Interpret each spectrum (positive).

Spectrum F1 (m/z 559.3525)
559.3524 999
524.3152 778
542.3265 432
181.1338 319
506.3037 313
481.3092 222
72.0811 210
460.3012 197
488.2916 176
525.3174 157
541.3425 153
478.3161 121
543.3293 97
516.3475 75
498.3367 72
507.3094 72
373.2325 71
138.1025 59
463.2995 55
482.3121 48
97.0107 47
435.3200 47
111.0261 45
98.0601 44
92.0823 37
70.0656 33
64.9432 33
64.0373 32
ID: Mass differences fit NH3 to 542.3265, H2O to 541.3425, H2O + NH3 to 524.3152. Fragments with one fitting formula: 138.1025 C7H12N3+, 98.0601 C5H8NO+, 72.0811 C4H10N+. Tentative formulas, best first: C27H51N4O6S+ (score 0.39, explains 82%). tR 208 s.

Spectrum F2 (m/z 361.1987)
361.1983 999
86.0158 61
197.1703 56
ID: Ion formula probably C19H30NaO5+. This ion alone may not settle the call. Estimated probability 0.76. tR 209 s.

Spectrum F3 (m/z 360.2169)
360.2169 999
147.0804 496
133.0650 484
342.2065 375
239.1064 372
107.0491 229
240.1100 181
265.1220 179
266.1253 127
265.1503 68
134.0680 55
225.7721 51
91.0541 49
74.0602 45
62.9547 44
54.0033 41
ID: Ion formula probably C21H30NO4+. Estimated probability 0.85. tR 211 s.
Assigned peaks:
74.0602 C3H8NO+
91.0541 C7H7+
107.0491 C7H7O+
133.0650 C9H9O+
147.0804 C10H11O+
265.1220 C18H17O2+ (C3H13NO2 lost)
342.2065 C21H28NO3+ (H2O lost)
360.2169 C21H30NO4+ (precursor)

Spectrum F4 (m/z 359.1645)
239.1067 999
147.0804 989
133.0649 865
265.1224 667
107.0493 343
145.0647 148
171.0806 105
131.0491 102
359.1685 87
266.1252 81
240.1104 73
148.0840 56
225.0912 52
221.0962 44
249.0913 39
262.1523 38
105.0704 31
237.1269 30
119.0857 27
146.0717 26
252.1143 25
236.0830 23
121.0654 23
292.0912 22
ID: Ion formula probably C24H23O3+. Estimated probability 0.62. tR 212 s.
Assigned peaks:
107.0493 C7H7O+
131.0491 C9H7O+
133.0649 C9H9O+
145.0647 C10H9O+
147.0804 C10H11O+
171.0806 C12H11O+ (C12H12O2 lost)
221.0962 C16H13O+ (C8H10O2 lost)
225.0912 C15H13O2+ (C9H10O lost)
239.1067 C16H15O2+ (C8H8O lost)
265.1224 C18H17O2+ (C6H6O lost)
359.1685 C24H23O3+ (precursor)

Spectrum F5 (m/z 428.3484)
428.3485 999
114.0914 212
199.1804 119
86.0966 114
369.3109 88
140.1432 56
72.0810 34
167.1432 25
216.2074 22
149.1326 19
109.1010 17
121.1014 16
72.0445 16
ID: Likely formula C23H45N3O4 ([M+H]+, ion C23H46N3O4+). Estimated probability 0.86. tR 212 s.
Structure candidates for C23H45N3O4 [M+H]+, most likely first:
CC(=O)NCCCCNCCCCCNC(=O)CCCCCCCCCCC(=O)O (in silico): 15%
something else: 85%
Assigned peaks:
72.0445 C3H6NO+
72.0810 C4H10N+
86.0966 C5H12N+
109.1010 C8H13+
114.0914 C6H12NO+
121.1014 C9H13+
140.1432 C9H18N+
149.1326 C11H17+
167.1432 C11H19O+
199.1804 C11H23N2O+
216.2074 C11H26N3O+
369.3109 C21H41N2O3+ (C2H5NO lost)
428.3485 C23H46N3O4+ (precursor)

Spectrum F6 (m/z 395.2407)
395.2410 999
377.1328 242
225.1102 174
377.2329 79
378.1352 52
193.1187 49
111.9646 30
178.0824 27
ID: Ion formula probably C20H36NaO6+. tR 216 s.

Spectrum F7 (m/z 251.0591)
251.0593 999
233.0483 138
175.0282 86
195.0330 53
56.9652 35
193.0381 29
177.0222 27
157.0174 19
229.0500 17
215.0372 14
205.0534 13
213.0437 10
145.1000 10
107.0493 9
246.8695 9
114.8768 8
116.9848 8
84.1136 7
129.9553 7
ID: Reads as calcium adduct ion (CaC12H14NONa+). Estimated probability 0.75. tR 216 s.

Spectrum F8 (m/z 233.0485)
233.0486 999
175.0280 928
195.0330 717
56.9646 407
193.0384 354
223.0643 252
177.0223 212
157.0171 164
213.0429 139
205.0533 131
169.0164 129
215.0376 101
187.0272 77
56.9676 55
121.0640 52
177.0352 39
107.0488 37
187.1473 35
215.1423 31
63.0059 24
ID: Reads as calcium adduct ion (CaC11H13O3+). Estimated probability 0.51. tR 217 s.

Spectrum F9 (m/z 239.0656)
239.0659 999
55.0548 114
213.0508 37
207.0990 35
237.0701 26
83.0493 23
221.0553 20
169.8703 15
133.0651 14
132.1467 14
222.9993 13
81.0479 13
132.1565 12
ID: Mass differences fit H2O to 221.0553. Fragments with one fitting formula: 83.0493 C5H7O+. tR 217 s.

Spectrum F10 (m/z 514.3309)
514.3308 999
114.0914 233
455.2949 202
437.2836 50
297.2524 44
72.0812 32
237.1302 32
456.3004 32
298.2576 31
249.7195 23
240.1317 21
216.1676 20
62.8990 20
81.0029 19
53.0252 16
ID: Fragments with one fitting formula: 114.0914 C6H12NO+, 72.0812 C4H10N+. tR 221 s.

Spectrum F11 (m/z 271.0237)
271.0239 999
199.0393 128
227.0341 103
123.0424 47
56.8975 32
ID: Ion formula probably C14H7O6+. Estimated probability 0.89. tR 227 s.
Assigned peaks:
199.0393 C12H7O3+ (C2O3 lost)
227.0341 C13H7O4+ (CO2 lost)
271.0239 C14H7O6+ (precursor)

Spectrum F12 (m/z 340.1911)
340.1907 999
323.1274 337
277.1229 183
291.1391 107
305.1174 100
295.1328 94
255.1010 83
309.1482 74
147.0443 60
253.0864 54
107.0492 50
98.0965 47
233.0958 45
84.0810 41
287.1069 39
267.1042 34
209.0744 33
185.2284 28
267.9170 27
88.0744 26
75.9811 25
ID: Mass differences fit CH5N to 309.1482, C2H7N to 295.1328. Fragments with one fitting formula: 107.0492 C7H7O+, 98.0965 C6H12N+, 84.0810 C5H10N+. tR 229 s.

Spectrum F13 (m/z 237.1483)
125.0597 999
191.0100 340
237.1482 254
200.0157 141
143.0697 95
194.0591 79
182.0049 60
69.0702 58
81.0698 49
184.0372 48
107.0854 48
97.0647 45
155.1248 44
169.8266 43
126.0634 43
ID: Ion formula probably C14H21O3+. Estimated probability 0.82. tR 230 s.
Assigned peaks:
69.0702 C5H9+ (C9H12O3 lost)
81.0698 C6H9+ (C8H12O3 lost)
97.0647 C6H9O+ (C8H12O2 lost)
107.0854 C8H11+ (C6H10O3 lost)
125.0597 C7H9O2+ (C7H12O lost)
143.0697 C7H11O3+ (C7H10 lost)
237.1482 C14H21O3+ (precursor)

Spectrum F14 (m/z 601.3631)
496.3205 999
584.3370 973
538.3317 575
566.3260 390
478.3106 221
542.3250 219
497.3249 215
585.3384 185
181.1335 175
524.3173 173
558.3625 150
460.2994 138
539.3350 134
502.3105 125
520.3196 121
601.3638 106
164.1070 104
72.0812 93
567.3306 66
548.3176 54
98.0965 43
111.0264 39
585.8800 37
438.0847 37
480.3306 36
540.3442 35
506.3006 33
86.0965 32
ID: Ion formula probably C37H49N2O5+. Estimated probability 0.53. tR 235 s.
Assigned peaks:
72.0812 C4H10N+
98.0965 C6H12N+
164.1070 C10H14NO+
181.1335 C10H17N2O+
460.2994 C34H38N+ (C3H11NO5 lost)
478.3106 C34H40NO+ (C3H9NO4 lost)
496.3205 C34H42NO2+ (C3H7NO3 lost)
502.3105 C36H40NO+ (CH9NO4 lost)
520.3196 C33H44O5+•
524.3173 C35H42NO3+ (C2H7NO2 lost)
538.3317 C36H44NO3+ (CH5NO2 lost)
548.3176 C37H42NO3+ (2 H2O + NH3 lost)
566.3260 C37H44NO4+ (H2O + NH3 lost)
584.3370 C37H46NO5+ (NH3 lost)
601.3638 C37H49N2O5+ (precursor)

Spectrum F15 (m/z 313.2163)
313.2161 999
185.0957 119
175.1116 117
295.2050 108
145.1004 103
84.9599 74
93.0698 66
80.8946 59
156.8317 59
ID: Likely formula C21H28O2 ([M+H]+, ion C21H29O2+). Class: Steroids and steroid derivatives. Estimated probability 0.79. tR 238 s.
Structure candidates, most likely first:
dydrogesterone, CC(=O)C1CCC2C3C=CC4=CC(=O)CCC4(C)C3CCC12C as [M+H]+: 30%
Bezisterim, C#CC1(O)CCC2C3C(O)C=C4CC(O)CCC4(C)C3CCC21C as [M+H-H2O]+: 12%
CC1=CC2(C)C(=CC1=O)C=CC1C2CCC2(C)C1CCC2(C)O as [M+H]+: 8%
6beta-hydroxyprogesterone, CC(=O)C1CCC2C3CC(O)C4=CC(=O)CCC4(C)C3CCC12C as [M+H-H2O]+: 7%
something else: 43%
Assigned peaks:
93.0698 C7H9+
145.1004 C11H13+ (C10H16O2 lost)
175.1116 C12H15O+ (C9H14O lost)
185.0957 C13H13O+ (C8H16O lost)
295.2050 C21H27O+ (H2O lost)
313.2161 C21H29O2+ (precursor)

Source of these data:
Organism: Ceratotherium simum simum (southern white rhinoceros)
Instrument: Q Exactive
Extract: methanol-water (1:1)
Method: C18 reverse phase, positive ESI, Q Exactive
Sex: male
Health: healthy
Material: feces
Data set: SD Zoo - Rhino fecal samples 2019
Accession: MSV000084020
